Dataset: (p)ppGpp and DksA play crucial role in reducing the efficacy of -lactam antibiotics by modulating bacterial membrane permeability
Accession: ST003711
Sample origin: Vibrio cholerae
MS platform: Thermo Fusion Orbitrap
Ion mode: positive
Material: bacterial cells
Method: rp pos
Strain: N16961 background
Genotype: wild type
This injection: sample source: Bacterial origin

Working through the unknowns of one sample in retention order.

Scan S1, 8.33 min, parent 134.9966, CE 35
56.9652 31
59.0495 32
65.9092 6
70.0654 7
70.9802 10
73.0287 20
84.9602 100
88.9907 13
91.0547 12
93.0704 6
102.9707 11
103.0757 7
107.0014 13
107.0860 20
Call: Reads as metal adduct ion. The spectrum may be mixed.

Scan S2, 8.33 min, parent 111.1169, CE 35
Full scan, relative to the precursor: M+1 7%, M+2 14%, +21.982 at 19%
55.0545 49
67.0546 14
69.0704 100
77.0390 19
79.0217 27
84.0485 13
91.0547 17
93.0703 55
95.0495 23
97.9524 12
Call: The ion is C8H15+.

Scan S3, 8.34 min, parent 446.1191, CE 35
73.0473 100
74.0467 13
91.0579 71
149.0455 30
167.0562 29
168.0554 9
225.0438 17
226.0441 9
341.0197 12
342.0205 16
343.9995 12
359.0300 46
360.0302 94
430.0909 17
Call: Reads as siloxane background ion.

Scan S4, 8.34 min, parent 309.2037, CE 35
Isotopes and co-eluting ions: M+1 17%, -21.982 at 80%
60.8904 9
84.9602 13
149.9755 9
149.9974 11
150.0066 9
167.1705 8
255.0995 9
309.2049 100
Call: Tentative composition C16H30NaO4+. Another ion of the same compound would help confirm this.

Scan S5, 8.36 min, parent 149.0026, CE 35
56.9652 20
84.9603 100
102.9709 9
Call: Likely calcium adduct ion: CaC5H5N2O+. The spectrum may be mixed.

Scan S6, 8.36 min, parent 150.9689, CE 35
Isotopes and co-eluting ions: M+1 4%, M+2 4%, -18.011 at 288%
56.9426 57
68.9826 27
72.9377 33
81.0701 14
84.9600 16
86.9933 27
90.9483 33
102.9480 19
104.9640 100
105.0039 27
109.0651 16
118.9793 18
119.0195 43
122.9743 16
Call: Likely iron adduct ion: FeC2H7O4+.

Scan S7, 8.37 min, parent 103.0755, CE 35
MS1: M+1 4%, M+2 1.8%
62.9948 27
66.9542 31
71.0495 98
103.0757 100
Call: Ion C5H11O2+, likely [M+H]+ of C5H10O2; structure open.
Structure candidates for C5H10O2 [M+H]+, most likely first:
- Methyl butyrate, CCCC(=O)OC, p=31%
- 2-methoxy-3-methylcyclopropan-1-ol, COC1C(C)C1O, p=3%
- 2-methoxy-3-methyloxetane, COC1OCC1C, p=3%
- 2-methoxy-2-methyloxetane, COC1(C)CCO1, p=3%
- not listed, p=60%
Peak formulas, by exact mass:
- m/z 71.0495 C4H7O+ (CH4O lost)
- m/z 103.0757 C5H11O2+ (precursor)

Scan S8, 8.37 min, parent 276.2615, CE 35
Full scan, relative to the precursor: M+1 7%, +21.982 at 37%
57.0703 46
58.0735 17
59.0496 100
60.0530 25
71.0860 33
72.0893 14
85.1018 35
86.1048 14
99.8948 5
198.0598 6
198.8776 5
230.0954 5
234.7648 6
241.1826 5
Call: Ion C16H35O3+, likely [M+H]+ of C16H34O3; structure open. What was isolated is the M+1 isotope of that ion.

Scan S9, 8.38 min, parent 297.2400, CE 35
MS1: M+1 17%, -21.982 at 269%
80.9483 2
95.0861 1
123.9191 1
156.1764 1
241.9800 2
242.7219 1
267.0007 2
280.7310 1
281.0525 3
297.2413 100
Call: Reads as siloxane background ion. A better scan would help confirm this.

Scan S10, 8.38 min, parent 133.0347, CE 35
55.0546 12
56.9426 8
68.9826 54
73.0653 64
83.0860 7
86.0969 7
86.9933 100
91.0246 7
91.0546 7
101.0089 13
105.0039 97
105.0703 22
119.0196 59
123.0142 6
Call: Likely magnesium adduct ion: MgC3H9O4+. The spectrum may be mixed.

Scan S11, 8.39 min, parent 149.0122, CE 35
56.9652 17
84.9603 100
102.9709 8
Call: Likely calcium adduct ion: CaC3H9O4+. The spectrum may be mixed.

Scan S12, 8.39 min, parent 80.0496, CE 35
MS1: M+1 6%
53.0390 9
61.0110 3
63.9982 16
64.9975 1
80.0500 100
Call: Tentative composition C5H6N+.

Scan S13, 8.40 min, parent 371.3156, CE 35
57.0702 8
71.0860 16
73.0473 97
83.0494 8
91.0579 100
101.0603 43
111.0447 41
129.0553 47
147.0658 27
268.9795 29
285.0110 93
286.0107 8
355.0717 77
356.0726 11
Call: The ion is C22H43O4+. Some main peaks are unassigned, so the spectrum may be mixed. The spectrum may be mixed.

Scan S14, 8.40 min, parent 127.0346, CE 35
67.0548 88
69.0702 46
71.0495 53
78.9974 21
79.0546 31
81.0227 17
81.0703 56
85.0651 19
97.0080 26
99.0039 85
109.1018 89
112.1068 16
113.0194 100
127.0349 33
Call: Mass differences fit C2H4 to 99.0039. By mass alone: 67.0548 C5H7+. The spectrum may be mixed.

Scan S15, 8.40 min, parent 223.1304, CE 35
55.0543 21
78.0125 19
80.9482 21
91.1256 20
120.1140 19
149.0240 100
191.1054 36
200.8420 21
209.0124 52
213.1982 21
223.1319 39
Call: Mass differences fit CH4O to 191.1054. By mass alone: 120.1140 C4H14N3O+, 55.0543 C4H7+. The spectrum may be mixed.

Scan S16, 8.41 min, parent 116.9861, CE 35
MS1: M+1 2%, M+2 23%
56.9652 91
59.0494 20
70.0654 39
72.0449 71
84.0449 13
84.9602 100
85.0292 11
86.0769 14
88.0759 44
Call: Reads as inorganic or metal-containing ion. A better scan would help confirm this.

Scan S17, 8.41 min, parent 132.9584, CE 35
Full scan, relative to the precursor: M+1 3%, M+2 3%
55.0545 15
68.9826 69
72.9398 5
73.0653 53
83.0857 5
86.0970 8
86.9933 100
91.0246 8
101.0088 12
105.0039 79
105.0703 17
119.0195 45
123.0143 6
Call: No annotation.

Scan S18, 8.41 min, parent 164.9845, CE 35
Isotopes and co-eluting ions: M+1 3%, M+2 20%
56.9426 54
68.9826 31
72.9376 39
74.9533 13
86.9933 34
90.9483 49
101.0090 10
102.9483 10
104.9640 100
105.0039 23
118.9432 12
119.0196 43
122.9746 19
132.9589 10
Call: Reads as inorganic or metal-containing ion.

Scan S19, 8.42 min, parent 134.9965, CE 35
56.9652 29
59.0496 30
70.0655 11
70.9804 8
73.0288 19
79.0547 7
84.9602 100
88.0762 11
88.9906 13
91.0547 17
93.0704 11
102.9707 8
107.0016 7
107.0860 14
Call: Reads as metal adduct ion. The spectrum may be mixed.

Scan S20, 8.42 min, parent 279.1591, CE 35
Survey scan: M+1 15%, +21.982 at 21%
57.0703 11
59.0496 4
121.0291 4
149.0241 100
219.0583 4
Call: Likely Dibutyl phthalate, CCCCOC(=O)c1ccccc1C(=O)OCCCC or a close isomer (C16H22O4, [M+H]+).
Structure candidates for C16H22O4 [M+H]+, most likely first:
- Dibutyl phthalate, CCCCOC(=O)c1ccccc1C(=O)OCCCC, p=82%
- Diisobutyl phthalate, CC(C)COC(=O)c1ccccc1C(=O)OCC(C)C, p=6%
- not listed, p=12%
Peak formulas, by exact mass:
- m/z 57.0703 C4H9+
- m/z 121.0291 C7H5O2+
- m/z 149.0241 C8H5O3+

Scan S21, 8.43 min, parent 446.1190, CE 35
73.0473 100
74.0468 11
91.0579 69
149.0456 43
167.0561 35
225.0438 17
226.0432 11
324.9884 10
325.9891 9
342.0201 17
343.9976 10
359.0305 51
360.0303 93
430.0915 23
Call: Reads as siloxane background ion.

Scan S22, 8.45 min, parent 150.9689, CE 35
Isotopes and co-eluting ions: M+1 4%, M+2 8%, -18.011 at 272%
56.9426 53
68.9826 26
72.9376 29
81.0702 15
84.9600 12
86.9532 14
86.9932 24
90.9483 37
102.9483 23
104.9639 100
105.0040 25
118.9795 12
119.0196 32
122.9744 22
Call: Reads as inorganic or metal-containing ion.

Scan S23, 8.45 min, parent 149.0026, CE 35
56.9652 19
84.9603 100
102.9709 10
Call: Likely calcium adduct ion: CaC5H5N2O+. The spectrum may be mixed.

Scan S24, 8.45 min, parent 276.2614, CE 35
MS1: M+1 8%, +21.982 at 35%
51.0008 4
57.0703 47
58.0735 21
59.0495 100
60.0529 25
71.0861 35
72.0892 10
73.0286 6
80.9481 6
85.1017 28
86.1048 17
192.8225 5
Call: Ion C16H35O3+, likely [M+H]+ of C16H34O3; structure open. What was isolated is the M+1 isotope of that ion.

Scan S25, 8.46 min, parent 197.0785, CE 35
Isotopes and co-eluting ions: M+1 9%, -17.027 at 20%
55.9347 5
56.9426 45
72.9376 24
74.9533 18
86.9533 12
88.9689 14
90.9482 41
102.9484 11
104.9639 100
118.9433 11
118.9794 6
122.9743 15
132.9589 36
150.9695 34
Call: Reads as inorganic or metal-containing ion.

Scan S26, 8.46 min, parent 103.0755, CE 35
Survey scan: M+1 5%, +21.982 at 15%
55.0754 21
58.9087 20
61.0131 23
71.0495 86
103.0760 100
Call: Ion C5H11O2+, likely [M+H]+ of C5H10O2; structure open.
Structure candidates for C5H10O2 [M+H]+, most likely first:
- Methyl butyrate, CCCC(=O)OC, p=31%
- 2-methoxy-3-methylcyclopropan-1-ol, COC1C(C)C1O, p=5%
- 2-methoxy-2-methyloxetane, COC1(C)CCO1, p=4%
- not listed, p=60%
Peak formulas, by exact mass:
- m/z 71.0495 C4H7O+ (CH4O lost)
- m/z 103.0760 C5H11O2+ (precursor)

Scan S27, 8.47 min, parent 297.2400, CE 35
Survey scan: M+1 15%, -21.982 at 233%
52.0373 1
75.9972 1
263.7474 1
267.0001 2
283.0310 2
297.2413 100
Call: Reads as siloxane background ion. A better scan would help confirm this.

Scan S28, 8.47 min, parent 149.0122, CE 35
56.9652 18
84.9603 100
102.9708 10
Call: Likely calcium adduct ion: CaC3H9O4+. The spectrum may be mixed.

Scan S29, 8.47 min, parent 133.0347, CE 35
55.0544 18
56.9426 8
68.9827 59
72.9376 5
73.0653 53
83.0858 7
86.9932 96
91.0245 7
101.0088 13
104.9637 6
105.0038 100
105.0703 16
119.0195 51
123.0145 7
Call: Likely magnesium adduct ion: MgC3H9O4+. The spectrum may be mixed.
